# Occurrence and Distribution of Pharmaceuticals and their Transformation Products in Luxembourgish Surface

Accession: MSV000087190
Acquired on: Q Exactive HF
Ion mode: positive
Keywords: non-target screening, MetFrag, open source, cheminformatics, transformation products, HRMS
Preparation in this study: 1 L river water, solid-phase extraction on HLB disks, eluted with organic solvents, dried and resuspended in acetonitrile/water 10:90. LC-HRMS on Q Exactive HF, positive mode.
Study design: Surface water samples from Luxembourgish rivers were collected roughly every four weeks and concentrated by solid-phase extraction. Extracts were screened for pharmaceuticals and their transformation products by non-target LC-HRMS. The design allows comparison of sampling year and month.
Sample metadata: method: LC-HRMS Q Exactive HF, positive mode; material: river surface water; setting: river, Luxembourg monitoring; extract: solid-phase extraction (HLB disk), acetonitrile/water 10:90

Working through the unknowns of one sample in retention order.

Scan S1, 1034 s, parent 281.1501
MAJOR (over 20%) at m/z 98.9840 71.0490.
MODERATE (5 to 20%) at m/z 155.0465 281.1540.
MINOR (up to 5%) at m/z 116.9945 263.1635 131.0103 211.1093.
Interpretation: Fragments with one fitting formula: 71.0490 C4H7O+. Formula candidates: C12H26O5P+ (64% of fragment height). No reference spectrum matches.

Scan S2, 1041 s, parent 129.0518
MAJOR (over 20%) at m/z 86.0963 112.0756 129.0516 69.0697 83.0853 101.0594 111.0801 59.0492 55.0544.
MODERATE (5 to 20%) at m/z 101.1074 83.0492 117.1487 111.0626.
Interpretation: Fragments with one fitting formula: 59.0492 C3H7O+. No confident formula. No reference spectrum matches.

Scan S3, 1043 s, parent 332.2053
MAJOR (over 20%) at m/z 98.9841 121.0646 [C8H9O+] 89.0596 [C4H9O2+] 165.0907 [C10H13O2+] 133.0858 [C6H13O3+].
MODERATE (5 to 20%) at m/z 209.1170 176.9892 147.0806 [C10H11O+] 286.1876 297.1508.
MINOR (up to 5%) at m/z 93.0697 [C7H9+] 177.1118 [C8H17O4+] 199.0963 [C10H15O4+] 315.1788 [C16H27O6+ (NH3 lost)] 174.9920 87.0441 [C4H7O2+] 271.9897 177.9926 314.1809 100.9883 99.9884 300.1669 152.8817 212.0809 185.1272 110.9409 167.1569 225.0819 92.9146 274.1380 135.0158.
Interpretation: C16H30NO6+; most likely C16H26O6 as [M+NH4]+. No structure assigned. Estimated probability 0.79.
Candidates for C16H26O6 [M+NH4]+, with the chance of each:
- 2-[2-[2-[2-(2-phenoxyethoxy)ethoxy]ethoxy]ethoxy]ethanol, OCCOCCOCCOCCOCCOc1ccccc1: 0.40
- none of these: 0.60
